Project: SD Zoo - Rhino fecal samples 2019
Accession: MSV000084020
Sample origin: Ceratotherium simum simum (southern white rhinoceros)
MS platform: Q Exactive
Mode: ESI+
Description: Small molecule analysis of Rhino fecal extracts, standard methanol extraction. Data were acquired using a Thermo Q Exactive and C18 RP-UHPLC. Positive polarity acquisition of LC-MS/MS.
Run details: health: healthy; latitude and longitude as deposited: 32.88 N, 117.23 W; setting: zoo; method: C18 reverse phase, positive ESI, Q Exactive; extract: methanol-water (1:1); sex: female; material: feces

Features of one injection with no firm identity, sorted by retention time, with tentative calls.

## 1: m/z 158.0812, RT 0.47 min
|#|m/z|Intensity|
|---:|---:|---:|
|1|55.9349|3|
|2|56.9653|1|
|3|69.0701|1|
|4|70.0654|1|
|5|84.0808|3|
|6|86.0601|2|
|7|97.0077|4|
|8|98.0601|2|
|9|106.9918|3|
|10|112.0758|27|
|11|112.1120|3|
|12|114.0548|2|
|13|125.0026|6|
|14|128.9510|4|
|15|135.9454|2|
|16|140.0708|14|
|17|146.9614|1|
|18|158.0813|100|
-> Ion C7H12NO3+, likely [M+H]+ of C7H11NO3; structure open. Confidence 0.82.
Annotated peaks: 69.0701: C5H9+ loss of C2H3NO3; 70.0654: C4H8N+ loss of C3H4O3; 84.0808: C5H10N+ loss of C2H2O3; 86.0601: C4H8NO+ loss of C3H4O2; 98.0601: C5H8NO+ loss of C2H4O2; 112.0758: C6H10NO+ loss of CH2O2; 114.0548: C5H8NO2+ loss of C2H4O; 140.0708: C7H10NO2+ loss of H2O; 158.0813: precursor

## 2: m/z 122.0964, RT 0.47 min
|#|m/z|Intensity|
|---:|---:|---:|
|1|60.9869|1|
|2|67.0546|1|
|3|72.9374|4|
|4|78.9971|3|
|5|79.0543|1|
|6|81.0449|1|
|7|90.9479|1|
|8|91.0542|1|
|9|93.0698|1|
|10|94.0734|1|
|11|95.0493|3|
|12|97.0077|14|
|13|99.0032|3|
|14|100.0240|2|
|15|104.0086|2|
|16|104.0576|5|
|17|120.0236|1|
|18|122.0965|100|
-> Best ion formula, uncertain: C8H12N+. A better scan would help confirm this.

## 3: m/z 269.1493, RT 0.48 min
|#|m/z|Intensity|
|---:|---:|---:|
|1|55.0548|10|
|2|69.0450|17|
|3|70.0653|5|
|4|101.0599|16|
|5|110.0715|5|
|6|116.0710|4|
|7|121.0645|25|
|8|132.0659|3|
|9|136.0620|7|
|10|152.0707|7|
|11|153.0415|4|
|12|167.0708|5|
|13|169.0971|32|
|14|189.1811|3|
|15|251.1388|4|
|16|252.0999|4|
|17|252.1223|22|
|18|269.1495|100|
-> Best ion formula, uncertain: C13H21N2O4+. A better scan would help confirm this. Confidence 0.79.
Annotated peaks: 55.0548: C4H7+; 69.0450: C3H5N2+; 70.0653: C4H8N+ loss of C9H13NO4; 101.0599: C5H9O2+ loss of C8H12N2O2; 116.0710: C5H10NO2+ loss of C8H11NO2; 121.0645: C8H9O+ loss of C5H12N2O3; 132.0659: C5H10NO3+ loss of C8H11NO; 152.0707: C8H10NO2+ loss of C5H11NO2; 153.0415: C7H7NO3+•; 167.0708: C9H11O3+ loss of C4H10N2O; 169.0971: C8H13N2O2+ loss of C5H8O2; 251.1388: C13H19N2O3+ loss of H2O; 252.1223: C13H18NO4+ loss of NH3; 269.1495: precursor

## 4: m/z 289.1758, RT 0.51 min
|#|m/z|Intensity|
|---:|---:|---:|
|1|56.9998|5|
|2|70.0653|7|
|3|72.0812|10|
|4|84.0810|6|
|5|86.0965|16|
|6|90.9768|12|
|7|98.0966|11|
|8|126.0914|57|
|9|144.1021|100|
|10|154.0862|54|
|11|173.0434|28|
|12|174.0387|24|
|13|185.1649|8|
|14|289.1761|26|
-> Best ion formula, uncertain: C13H25N2O5+. Class: Carboxylic acids and derivatives. Confidence 0.64.
Annotated peaks: 70.0653: C4H8N+; 72.0812: C4H10N+; 84.0810: C5H10N+; 86.0965: C5H12N+; 98.0966: C6H12N+ loss of C7H13NO5; 126.0914: C7H12NO+ loss of C6H13NO4; 144.1021: C7H14NO2+ loss of C6H11NO3; 154.0862: C8H12NO2+ loss of C5H13NO3; 185.1649: C10H21N2O+ loss of C3H4O4; 289.1761: precursor

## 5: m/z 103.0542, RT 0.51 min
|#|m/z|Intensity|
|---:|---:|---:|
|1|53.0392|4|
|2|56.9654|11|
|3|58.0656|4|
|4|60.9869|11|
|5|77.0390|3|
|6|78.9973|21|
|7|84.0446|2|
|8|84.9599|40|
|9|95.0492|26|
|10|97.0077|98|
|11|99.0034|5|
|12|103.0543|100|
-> Composition C8H7+; not identified further. Possibly formed in the source. Some main peaks are unassigned, so the spectrum may be mixed.

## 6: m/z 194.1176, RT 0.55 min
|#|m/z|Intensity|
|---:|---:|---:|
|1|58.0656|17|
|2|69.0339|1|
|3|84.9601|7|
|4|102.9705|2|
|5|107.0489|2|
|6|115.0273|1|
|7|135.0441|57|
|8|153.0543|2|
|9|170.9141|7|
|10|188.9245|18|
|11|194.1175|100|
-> Tentatively (4-carboxyphenyl)methyl-trimethylazanium, C[N+](C)(C)Cc1ccc(C(=O)O)cc1 (C11H16NO2, [M]+). Class: Benzene and substituted derivatives. Confidence 0.67.
Ranked candidates for C11H16NO2 [M]+: (4-carboxyphenyl)methyl-trimethylazanium, C[N+](C)(C)Cc1ccc(C(=O)O)cc1 67%; (3-carboxyphenyl)methyl-trimethylazanium, C[N+](C)(C)Cc1cccc(C(=O)O)c1 3%; something else 30%
Annotated peaks: 58.0656: C3H8N+ loss of C8H8O2; 107.0489: C7H7O+ loss of C4H9NO; 135.0441: C8H7O2+ loss of C3H9N; 194.1175: precursor

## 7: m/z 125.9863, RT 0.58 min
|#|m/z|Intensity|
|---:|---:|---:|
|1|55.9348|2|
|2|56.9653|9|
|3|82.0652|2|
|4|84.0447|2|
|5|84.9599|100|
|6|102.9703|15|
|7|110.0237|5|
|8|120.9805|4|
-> Likely calcium adduct ion: CaC3H4NO2+. Confidence 0.65.

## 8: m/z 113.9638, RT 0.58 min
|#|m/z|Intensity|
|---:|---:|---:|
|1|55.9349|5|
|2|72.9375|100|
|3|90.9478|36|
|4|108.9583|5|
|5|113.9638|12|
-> Likely inorganic or metal-containing ion. Confidence 0.80.
